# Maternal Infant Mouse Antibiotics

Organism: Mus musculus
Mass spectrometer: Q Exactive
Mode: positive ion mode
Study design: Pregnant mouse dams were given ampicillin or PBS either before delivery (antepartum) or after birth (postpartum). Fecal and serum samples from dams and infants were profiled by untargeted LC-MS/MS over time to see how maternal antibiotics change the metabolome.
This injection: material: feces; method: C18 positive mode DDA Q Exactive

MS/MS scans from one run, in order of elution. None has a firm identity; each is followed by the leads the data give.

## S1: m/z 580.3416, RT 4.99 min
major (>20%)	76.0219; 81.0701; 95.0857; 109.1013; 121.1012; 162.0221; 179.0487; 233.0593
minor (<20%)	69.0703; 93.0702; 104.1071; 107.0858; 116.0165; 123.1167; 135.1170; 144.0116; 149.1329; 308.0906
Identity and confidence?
C30H50N3O6S+; most likely C30H49N3O6S as [M+H]+. No structure assigned. Likely class: Carboxylic acids and derivatives.
Annotated peaks: 69.0703 C5H9+ | 76.0219 C2H6NS+ | 81.0701 C6H9+ | 93.0702 C7H9+ | 95.0857 C7H11+ | 104.1071 C5H14NO+ | 107.0858 C8H11+ | 109.1013 C8H13+ | 116.0165 C4H6NOS+ | 121.1012 C9H13+ | 123.1167 C9H15+ | 135.1170 C10H15+ | 144.0116 C5H6NO2S+ | 149.1329 C11H17+ | 162.0221 C5H8NO3S+ | 308.0906 C10H18N3O6S+
Ranked candidates for C30H49N3O6S [M+H]+: CC(C)=CCCC(C)=CCCC(C)=CCCC(C)=CCSCC(NC(=O)CCC(N)C(=O)O)C(=O)NCC(=O)O (0.47) | CC(C)=CCCC(C)=CCCC(C)=CCCC(C)=CCNC(CCC(=O)NC(CS)C(=O)NCC(=O)O)C(=O)O (0.14) | none of these (0.39)

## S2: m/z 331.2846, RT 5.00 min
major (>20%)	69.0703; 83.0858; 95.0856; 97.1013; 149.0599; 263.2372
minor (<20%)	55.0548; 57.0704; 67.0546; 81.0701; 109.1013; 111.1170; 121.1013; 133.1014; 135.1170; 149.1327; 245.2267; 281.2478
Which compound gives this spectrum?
Ion formula C19H39O4+; adduct and structure open. Likely class: Fatty Acyls.
Annotated peaks: 55.0548 C4H7+ | 57.0704 C4H9+ | 67.0546 C5H7+ | 69.0703 C5H9+ | 81.0701 C6H9+ | 83.0858 C6H11+ | 95.0856 C7H11+ | 97.1013 C7H13+ | 109.1013 C8H13+ | 111.1170 C8H15+ | 121.1013 C9H13+ | 133.1014 C10H13+ | 135.1170 C10H15+ | 149.1327 C11H17+ | 245.2267 C18H29+ | 263.2372 C18H31O+ | 281.2478 C18H33O2+

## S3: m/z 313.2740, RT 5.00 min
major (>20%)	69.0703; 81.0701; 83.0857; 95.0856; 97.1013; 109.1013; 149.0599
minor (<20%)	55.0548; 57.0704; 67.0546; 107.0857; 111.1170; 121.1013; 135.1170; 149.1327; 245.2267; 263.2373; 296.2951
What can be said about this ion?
Ion formula C19H37O3+; adduct and structure open. Likely class: Fatty Acyls.
Annotated peaks: 55.0548 C4H7+ | 57.0704 C4H9+ | 67.0546 C5H7+ | 69.0703 C5H9+ | 81.0701 C6H9+ | 83.0857 C6H11+ | 95.0856 C7H11+ | 97.1013 C7H13+ | 107.0857 C8H11+ | 109.1013 C8H13+ | 111.1170 C8H15+ | 121.1013 C9H13+ | 135.1170 C10H15+ | 149.1327 C11H17+ | 245.2267 C18H29+ | 263.2373 C18H31O+

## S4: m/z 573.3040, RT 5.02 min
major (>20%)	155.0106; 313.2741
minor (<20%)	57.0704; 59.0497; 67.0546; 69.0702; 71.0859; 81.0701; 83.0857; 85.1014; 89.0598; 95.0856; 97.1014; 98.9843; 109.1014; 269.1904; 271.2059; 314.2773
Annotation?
Likely the lipid LPI 16:0 (C25H49O12P, [M+H]+).
Annotated peaks: 57.0704 C4H9+ | 59.0497 C3H7O+ | 67.0546 C5H7+ | 69.0702 C5H9+ | 71.0859 C5H11+ | 81.0701 C6H9+ | 83.0857 C6H11+ | 85.1014 C6H13+ | 89.0598 C4H9O2+ | 95.0856 C7H11+ | 97.1014 C7H13+ | 98.9843 H4O4P+ | 109.1014 C8H13+ | 155.0106 C3H8O5P+ | 271.2059 C19H27O+ | 313.2741 C19H37O3+

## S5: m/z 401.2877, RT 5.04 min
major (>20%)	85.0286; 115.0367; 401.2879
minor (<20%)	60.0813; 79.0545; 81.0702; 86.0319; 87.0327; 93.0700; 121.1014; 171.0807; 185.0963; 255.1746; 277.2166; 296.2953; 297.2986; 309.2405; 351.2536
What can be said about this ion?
Ion formula probably C20H42NaO6+.
Annotated peaks: 79.0545 C6H7+ | 81.0702 C6H9+ | 85.0286 C4H5O2+ | 93.0700 C7H9+ | 115.0367 C3H8NaO3+ | 121.1014 C9H13+ | 277.2166 C18H29O2+ | 309.2405 C17H34NaO3+ | 401.2879 C20H42NaO6+ precursor

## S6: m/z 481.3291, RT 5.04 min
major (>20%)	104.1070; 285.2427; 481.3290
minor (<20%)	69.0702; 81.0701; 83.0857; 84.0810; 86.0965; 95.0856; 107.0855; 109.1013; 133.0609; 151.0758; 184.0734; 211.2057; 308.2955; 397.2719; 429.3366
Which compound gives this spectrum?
Formula candidates: C26H45N2O6+ (87% of fragment height). Fragments with one fitting formula: 151.0758 C9H11O2+, 109.1013 C8H13+, 107.0855 C8H11+, 104.1070 C5H14NO+, 95.0856 C7H11+, 86.0965 C5H12N+, 84.0810 C5H10N+, 83.0857 C6H11+, 81.0701 C6H9+, 69.0702 C5H9+.

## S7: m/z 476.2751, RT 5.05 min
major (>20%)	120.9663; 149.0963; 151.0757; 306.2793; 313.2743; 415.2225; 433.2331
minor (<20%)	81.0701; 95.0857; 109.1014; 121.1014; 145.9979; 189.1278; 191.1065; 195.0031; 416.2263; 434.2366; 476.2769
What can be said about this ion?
Likely the lipid LPE 16:0 (C21H44NO7P, [M+Na]+).
Annotated peaks: 81.0701 C6H9+ | 95.0857 C7H11+ | 109.1014 C8H13+ | 121.1014 C9H13+ | 145.9979 C2H6NNaO3P+ | 149.0963 C10H13O+ | 151.0757 C9H11O2+ | 189.1278 C13H17O+ | 191.1065 C12H15O2+ | 195.0031 C3H9NaO6P+ | 306.2793 C20H36NO+ | 313.2743 C19H37O3+ | 415.2225 C19H37NaO6P+ | 433.2331 C19H39NaO7P+ | 476.2769 C21H44NNaO7P+ precursor

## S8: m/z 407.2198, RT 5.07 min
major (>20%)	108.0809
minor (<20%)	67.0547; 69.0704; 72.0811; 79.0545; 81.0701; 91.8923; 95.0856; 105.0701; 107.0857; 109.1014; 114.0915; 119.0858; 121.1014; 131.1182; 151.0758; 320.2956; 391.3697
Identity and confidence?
Formula candidates: C22H27N6O2+ (86% of fragment height). Fragments with one fitting formula: 151.0758 C9H11O2+, 131.1182 C6H15N2O+, 121.1014 C9H13+, 119.0858 C9H11+, 114.0915 C6H12NO+, 109.1014 C8H13+, 108.0809 C7H10N+, 107.0857 C8H11+, 105.0701 C8H9+, 95.0856 C7H11+, 81.0701 C6H9+, 79.0545 C6H7+, 72.0811 C4H10N+, 69.0704 C5H9+, 67.0547 C5H7+.

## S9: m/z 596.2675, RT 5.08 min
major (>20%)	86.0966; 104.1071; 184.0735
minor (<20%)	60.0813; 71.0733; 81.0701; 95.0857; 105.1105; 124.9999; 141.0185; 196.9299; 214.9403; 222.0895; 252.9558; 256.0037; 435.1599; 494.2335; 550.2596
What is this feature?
Fragments with one fitting formula: 104.1071 C5H14NO+, 86.0966 C5H12N+, 60.0813 C3H10N+.

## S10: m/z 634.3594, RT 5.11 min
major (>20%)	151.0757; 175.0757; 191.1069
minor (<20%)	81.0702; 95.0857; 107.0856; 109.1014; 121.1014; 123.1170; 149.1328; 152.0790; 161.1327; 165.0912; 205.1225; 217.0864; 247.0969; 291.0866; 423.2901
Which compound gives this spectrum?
Ion formula probably C34H52NO10+.
Annotated peaks: 81.0702 C6H9+ | 95.0857 C7H11+ | 107.0856 C8H11+ | 109.1014 C8H13+ | 121.1014 C9H13+ | 123.1170 C9H15+ | 149.1328 C11H17+ | 151.0757 C9H11O2+ | 161.1327 C12H17+ | 165.0912 C10H13O2+ | 175.0757 C11H11O2+ | 191.1069 C12H15O2+ | 205.1225 C13H17O2+ | 217.0864 C13H13O3+ | 247.0969 C14H15O4+ | 291.0866 C15H15O6+ | 423.2901 C28H39O3+

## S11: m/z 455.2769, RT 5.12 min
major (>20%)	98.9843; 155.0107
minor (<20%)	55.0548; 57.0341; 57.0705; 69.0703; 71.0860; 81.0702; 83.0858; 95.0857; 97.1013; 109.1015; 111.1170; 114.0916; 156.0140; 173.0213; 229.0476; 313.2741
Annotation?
A weak lead: LPG O-15:1, C21H43O8P, [M+H]+.
Annotated peaks: 57.0341 C3H5O+ | 57.0705 C4H9+ | 69.0703 C5H9+ | 83.0858 C6H11+ | 95.0857 C7H11+ | 97.1013 C7H13+ | 98.9843 H4O4P+ | 109.1015 C8H13+ | 155.0107 C3H8O5P+ | 173.0213 C3H10O6P+ | 229.0476 C6H14O7P+

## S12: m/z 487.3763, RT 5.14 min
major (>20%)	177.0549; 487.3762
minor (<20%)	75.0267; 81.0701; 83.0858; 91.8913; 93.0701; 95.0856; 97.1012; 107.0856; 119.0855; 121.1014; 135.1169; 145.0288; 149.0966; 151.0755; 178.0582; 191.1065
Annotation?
Fragments with one fitting formula: 151.0755 C9H11O2+, 149.0966 C10H13O+, 135.1169 C10H15+, 121.1014 C9H13+, 119.0855 C9H11+, 107.0856 C8H11+, 97.1012 C7H13+, 95.0856 C7H11+, 93.0701 C7H9+, 83.0858 C6H11+, 81.0701 C6H9+.

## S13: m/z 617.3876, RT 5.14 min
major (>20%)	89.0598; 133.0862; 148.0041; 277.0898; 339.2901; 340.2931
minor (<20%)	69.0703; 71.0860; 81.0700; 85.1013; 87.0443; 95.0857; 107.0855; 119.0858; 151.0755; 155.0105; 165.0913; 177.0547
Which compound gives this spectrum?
Fragments with one fitting formula: 165.0913 C10H13O2+, 151.0755 C9H11O2+, 133.0862 C6H13O3+, 119.0858 C9H11+, 107.0855 C8H11+, 95.0857 C7H11+, 89.0598 C4H9O2+, 87.0443 C4H7O2+, 85.1013 C6H13+, 81.0700 C6H9+, 71.0860 C5H11+, 69.0703 C5H9+.

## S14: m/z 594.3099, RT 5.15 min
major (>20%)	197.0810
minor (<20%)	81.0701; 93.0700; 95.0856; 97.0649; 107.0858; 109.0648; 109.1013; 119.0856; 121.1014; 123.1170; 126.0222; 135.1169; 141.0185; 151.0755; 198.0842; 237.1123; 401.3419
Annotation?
Ion formula probably C31H48NO8S+.
Annotated peaks: 81.0701 C6H9+ | 93.0700 C7H9+ | 95.0856 C7H11+ | 97.0649 C6H9O+ | 109.0648 C7H9O+ | 109.1013 C8H13+ | 121.1014 C9H13+ | 123.1170 C9H15+ | 126.0222 C2H8NO3S+ | 135.1169 C10H15+ | 141.0185 C6H5O4+ | 151.0755 C9H11O2+ | 197.0810 C10H13O4+ | 237.1123 C13H17O4+ | 401.3419 C27H45O2+

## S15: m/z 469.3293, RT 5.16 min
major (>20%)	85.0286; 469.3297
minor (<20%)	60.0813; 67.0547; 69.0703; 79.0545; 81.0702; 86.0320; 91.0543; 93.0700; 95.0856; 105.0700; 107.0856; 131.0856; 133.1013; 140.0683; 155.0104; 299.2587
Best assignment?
Formula candidates: C23H50O7P+ (88% of fragment height); C28H46NaO4+ (88% of fragment height). Fragments with one fitting formula: 133.1013 C10H13+, 131.0856 C10H11+, 107.0856 C8H11+, 105.0700 C8H9+, 95.0856 C7H11+, 93.0700 C7H9+, 91.0543 C7H7+, 85.0286 C4H5O2+, 81.0702 C6H9+, 79.0545 C6H7+, 69.0703 C5H9+, 67.0547 C5H7+, 60.0813 C3H10N+.

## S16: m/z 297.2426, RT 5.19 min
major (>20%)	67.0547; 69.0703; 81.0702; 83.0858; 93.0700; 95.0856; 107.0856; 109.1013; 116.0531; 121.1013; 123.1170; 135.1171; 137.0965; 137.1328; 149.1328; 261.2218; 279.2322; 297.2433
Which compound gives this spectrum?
A weak lead: FA 18:1;O2, C18H34O4, [M+H-H2O]+.
Annotated peaks: 67.0547 C5H7+ | 69.0703 C5H9+ | 81.0702 C6H9+ | 83.0858 C6H11+ | 93.0700 C7H9+ | 95.0856 C7H11+ | 107.0856 C8H11+ | 109.1013 C8H13+ | 121.1013 C9H13+ | 123.1170 C9H15+ | 135.1171 C10H15+ | 137.0965 C9H13O+ | 137.1328 C10H17+ | 149.1328 C11H17+ | 261.2218 C18H29O+ | 279.2322 C18H31O2+ | 297.2433 C18H33O3+ precursor

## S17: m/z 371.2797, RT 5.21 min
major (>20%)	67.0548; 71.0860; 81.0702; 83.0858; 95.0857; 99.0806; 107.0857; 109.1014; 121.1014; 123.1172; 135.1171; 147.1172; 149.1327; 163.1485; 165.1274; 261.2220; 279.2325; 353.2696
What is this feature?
C21H39O5+; most likely C21H38O5 as [M+H]+. No structure assigned.
Annotated peaks: 67.0548 C5H7+ | 71.0860 C5H11+ | 81.0702 C6H9+ | 83.0858 C6H11+ | 95.0857 C7H11+ | 99.0806 C6H11O+ | 107.0857 C8H11+ | 109.1014 C8H13+ | 121.1014 C9H13+ | 123.1172 C9H15+ | 135.1171 C10H15+ | 147.1172 C11H15+ | 149.1327 C11H17+ | 163.1485 C12H19+ | 165.1274 C11H17O+ | 261.2220 C18H29O+ | 279.2325 C18H31O2+ | 353.2696 C21H37O4+

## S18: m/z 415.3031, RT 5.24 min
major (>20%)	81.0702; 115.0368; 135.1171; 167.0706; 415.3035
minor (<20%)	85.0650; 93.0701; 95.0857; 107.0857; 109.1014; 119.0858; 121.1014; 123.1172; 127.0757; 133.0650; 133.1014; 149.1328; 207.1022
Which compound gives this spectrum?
C21H44NaO6+; most likely C21H44O6 as [M+Na]+. No structure assigned. A better scan would help confirm this.
Annotated peaks: 81.0702 C6H9+ | 85.0650 C5H9O+ | 93.0701 C7H9+ | 95.0857 C7H11+ | 107.0857 C8H11+ | 109.1014 C8H13+ | 115.0368 C3H8NaO3+ | 119.0858 C9H11+ | 121.1014 C9H13+ | 123.1172 C9H15+ | 127.0757 C7H11O2+ | 133.0650 C9H9O+ | 133.1014 C10H13+ | 135.1171 C10H15+ | 149.1328 C11H17+ | 415.3035 C21H44NaO6+ precursor

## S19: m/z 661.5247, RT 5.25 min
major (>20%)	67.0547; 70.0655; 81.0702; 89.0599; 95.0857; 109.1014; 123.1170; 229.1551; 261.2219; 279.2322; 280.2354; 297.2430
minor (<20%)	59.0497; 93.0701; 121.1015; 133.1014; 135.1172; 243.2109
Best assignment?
Fragments with one fitting formula: 135.1172 C10H15+, 133.1014 C10H13+, 123.1170 C9H15+, 121.1015 C9H13+, 109.1014 C8H13+, 95.0857 C7H11+, 93.0701 C7H9+, 89.0599 C4H9O2+, 81.0702 C6H9+, 70.0655 C4H8N+, 67.0547 C5H7+, 59.0497 C3H7O+.

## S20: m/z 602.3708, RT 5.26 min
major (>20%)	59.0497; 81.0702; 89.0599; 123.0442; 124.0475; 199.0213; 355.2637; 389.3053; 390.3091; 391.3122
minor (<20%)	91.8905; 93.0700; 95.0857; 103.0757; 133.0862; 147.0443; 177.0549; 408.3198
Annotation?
Fragments with one fitting formula: 133.0862 C6H13O3+, 123.0442 C7H7O2+, 103.0757 C5H11O2+, 95.0857 C7H11+, 93.0700 C7H9+, 89.0599 C4H9O2+, 81.0702 C6H9+, 59.0497 C3H7O+.

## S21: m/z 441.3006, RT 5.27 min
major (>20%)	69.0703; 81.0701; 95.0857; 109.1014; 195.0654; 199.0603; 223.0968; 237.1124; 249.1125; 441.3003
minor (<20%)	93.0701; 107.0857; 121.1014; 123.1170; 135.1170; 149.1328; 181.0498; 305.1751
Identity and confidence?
C28H41O4+; most likely C28H40O4 as [M+H]+. No structure assigned.
Annotated peaks: 69.0703 C5H9+ | 81.0701 C6H9+ | 93.0701 C7H9+ | 95.0857 C7H11+ | 107.0857 C8H11+ | 109.1014 C8H13+ | 121.1014 C9H13+ | 123.1170 C9H15+ | 135.1170 C10H15+ | 149.1328 C11H17+ | 181.0498 C9H9O4+ | 195.0654 C10H11O4+ | 223.0968 C12H15O4+ | 237.1124 C13H17O4+ | 249.1125 C14H17O4+ | 305.1751 C18H25O4+ | 441.3003 C28H41O4+ precursor
Ranked candidates for C28H40O4 [M+H]+: CC(C)=CCCC(C)=CCC1(CC=C(C)C)C(=O)C(CC=C(C)C)=C(O)C(C(=O)O)=C1C (0.05) | CC(=O)C1=C(O)C2(CC=C(C)C)CC(CC=C(C)C)C(C)(C)C(CC=C(C)C)(C1=O)C2=O (0.04) | CC(C)=CCC(=O)C1=C(O)C2(C)CC(CC=C(C)C)C(C)(C)C(CC=C(C)C)(C1=O)C2=O (0.04) | CC(=O)c1c(O)cc(OCC=C(C)CCC=C(C)C)c(CC=C(C)CCC=C(C)C)c1O (0.03) | none of these (0.84)

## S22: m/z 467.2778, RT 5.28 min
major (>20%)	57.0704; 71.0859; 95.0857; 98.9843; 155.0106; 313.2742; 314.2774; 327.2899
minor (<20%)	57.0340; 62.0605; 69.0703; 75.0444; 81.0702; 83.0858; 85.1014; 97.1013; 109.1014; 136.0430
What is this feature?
Ion formula probably C22H44O8P+.
Annotated peaks: 57.0340 C3H5O+ | 57.0704 C4H9+ | 69.0703 C5H9+ | 71.0859 C5H11+ | 75.0444 C3H7O2+ | 81.0702 C6H9+ | 83.0858 C6H11+ | 85.1014 C6H13+ | 95.0857 C7H11+ | 97.1013 C7H13+ | 98.9843 H4O4P+ | 109.1014 C8H13+ | 155.0106 C3H8O5P+ | 313.2742 C19H37O3+ | 327.2899 C20H39O3+

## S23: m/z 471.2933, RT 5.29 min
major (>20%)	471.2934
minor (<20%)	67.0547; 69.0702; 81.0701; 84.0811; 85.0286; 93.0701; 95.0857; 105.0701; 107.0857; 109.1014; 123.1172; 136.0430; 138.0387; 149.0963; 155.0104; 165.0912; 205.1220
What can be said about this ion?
Fragments with one fitting formula: 149.0963 C10H13O+, 123.1172 C9H15+, 109.1014 C8H13+, 107.0857 C8H11+, 105.0701 C8H9+, 95.0857 C7H11+, 93.0701 C7H9+, 85.0286 C4H5O2+, 84.0811 C5H10N+, 81.0701 C6H9+, 69.0702 C5H9+, 67.0547 C5H7+.

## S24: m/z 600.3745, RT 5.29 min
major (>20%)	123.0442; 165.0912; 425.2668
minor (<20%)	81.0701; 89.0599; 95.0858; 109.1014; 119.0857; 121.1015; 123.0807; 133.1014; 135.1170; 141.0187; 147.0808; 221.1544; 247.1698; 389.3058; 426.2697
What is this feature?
Ion formula C31H54NO10+; adduct and structure open. A better scan would help confirm this.

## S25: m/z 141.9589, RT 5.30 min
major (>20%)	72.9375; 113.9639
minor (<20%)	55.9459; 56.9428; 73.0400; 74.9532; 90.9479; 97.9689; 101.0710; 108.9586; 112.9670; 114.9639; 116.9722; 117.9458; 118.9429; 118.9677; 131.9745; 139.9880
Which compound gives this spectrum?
Reads as inorganic or metal-containing ion.
